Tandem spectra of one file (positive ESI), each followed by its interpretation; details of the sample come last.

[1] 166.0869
120.081|100(C8H10N+ phenylalanine immonium)  124.087|40  125.083|29  126.067|10
125.072|9  83.061|9  121.085|8  149.071|7
148.087|6  150.067|6  127.051|6  166.088|6(C9H12NO2+ precursor)
59.061|4
Call: [M+H]+ of C9H11NO2, probably Phenylalanine, NC(Cc1ccccc1)C(=O)O. Class: Carboxylic acids and derivatives. Observed at 5.5 min.
Structure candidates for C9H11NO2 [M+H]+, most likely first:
- Phenylalanine, NC(Cc1ccccc1)C(=O)O 0.87
- other 0.13

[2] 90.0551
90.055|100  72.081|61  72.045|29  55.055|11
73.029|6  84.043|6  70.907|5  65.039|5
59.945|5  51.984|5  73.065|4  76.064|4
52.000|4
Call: Ion C3H8NO2+, likely [M+H]+ of C3H7NO2; structure open. Observed at 5.5 min.

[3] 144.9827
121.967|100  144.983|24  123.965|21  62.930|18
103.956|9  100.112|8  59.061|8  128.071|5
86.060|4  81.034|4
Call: Reads as inorganic or metal-containing ion. Observed at 5.5 min.

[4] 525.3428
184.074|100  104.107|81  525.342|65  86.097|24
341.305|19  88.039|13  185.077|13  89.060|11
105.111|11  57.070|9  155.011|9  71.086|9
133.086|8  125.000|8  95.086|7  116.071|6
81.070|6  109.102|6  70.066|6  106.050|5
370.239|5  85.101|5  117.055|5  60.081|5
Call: By mass alone: 133.086 C6H13O3+, 116.071 C5H10NO2+, 109.102 C8H13+, 106.050 C3H8NO3+, 104.107 C5H14NO+, 95.086 C7H11+, 89.060 C4H9O2+, 88.039 C3H6NO2+, 86.097 C5H12N+, 81.070 C6H9+, 71.086 C5H11+, 70.066 C4H8N+, 57.070 C4H9+. Commonly read as 104.107 (choline), though other structures fit. No formula scored well. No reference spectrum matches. Observed at 5.5 min.

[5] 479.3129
479.313|100(C29H44NaO4+ precursor)  95.086|68(C7H11+)  245.190|40(C17H25O+)  223.064|38
149.133|38(C11H17+)  299.062|35  109.102|33(C8H13+)  439.358|33
81.070|32(C6H9+)  135.117|32(C10H15+)  107.086|28(C8H11+)  121.102|28(C9H13+)
165.091|27(C10H13O2+)  421.347|23  133.102|23(C10H13+)  93.070|23(C7H9+)
119.086|23(C9H11+)  104.107|23  161.133|22(C12H17+)  147.117|22(C11H15+)
219.175|21(C15H23O+)  225.043|20  201.165|19(C15H21+)  175.149|19(C13H19+)
159.117|18(C12H15+)  187.149|18(C14H19+)  123.117|17(C9H15+)  173.133|16(C13H17+)
Call: Best ion formula, uncertain: C29H44NaO4+. This ion alone may not settle the call. Observed at 5.5 min.

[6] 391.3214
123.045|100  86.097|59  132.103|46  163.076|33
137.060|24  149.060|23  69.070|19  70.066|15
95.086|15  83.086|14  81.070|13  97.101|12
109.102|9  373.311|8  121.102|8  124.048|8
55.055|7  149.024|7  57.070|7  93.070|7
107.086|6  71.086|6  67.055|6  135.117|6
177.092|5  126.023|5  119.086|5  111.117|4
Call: By mass alone: 137.060 C8H9O2+, 135.117 C10H15+, 132.103 C6H14NO2+, 123.045 C7H7O2+, 121.102 C9H13+, 109.102 C8H13+, 107.086 C8H11+, 97.101 C7H13+, 95.086 C7H11+, 93.070 C7H9+, 86.097 C5H12N+, 83.086 C6H11+, 81.070 C6H9+, 71.086 C5H11+, 70.066 C4H8N+, 69.070 C5H9+, 67.055 C5H7+, 57.070 C4H9+, 55.055 C4H7+. Commonly read as 86.097 (leucine or isoleucine immonium), 70.066 (proline immonium), though other structures fit. No formula scored well. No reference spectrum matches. Observed at 5.5 min.

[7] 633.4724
337.236|100(C18H34NaO4+)  633.472|21(C36H66NaO7+ precursor)  338.239|19  319.225|10(C18H32NaO3+)
81.070|4(C6H9+)
Call: Best ion formula, uncertain: C36H66NaO7+. Observed at 5.5 min.

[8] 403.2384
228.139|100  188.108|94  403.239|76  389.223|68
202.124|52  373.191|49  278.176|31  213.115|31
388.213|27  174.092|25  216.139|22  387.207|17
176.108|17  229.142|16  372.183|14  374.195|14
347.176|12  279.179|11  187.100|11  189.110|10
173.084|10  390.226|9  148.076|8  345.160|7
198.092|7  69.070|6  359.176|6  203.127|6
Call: Possibly a dimer of the ion at 202.124. Losses from the precursor: C4H8 to 347.176. Candidate ion formulas, none certain: C26H31N2O2+, score 0.64. If C26H31N2O2+: main product ions: 389.223 C25H29N2O2+, 387.207 C25H27N2O2+, 373.191 C24H25N2O2+, 359.176 C23H23N2O2+, 347.176 C22H23N2O2+, 345.160 C22H21N2O2+, 228.139 C15H18NO+, 216.139 C14H18NO+, 202.124 C13H16NO+, 198.092 C13H12NO+, 188.108 C12H14NO+, 176.108 C11H14NO+, 174.092 C11H12NO+, 148.076 C9H10NO+, 69.070 C5H9+. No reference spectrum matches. Observed at 5.5 min.

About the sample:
Sample origin: Mus musculus
Mass spectrometer: Q-Exactive
Study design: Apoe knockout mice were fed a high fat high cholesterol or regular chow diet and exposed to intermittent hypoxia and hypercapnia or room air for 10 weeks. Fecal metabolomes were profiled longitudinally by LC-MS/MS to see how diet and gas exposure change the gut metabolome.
Material: feces
Genotype: Apoe knockout
Data set: ApoEKO IHC mousegut
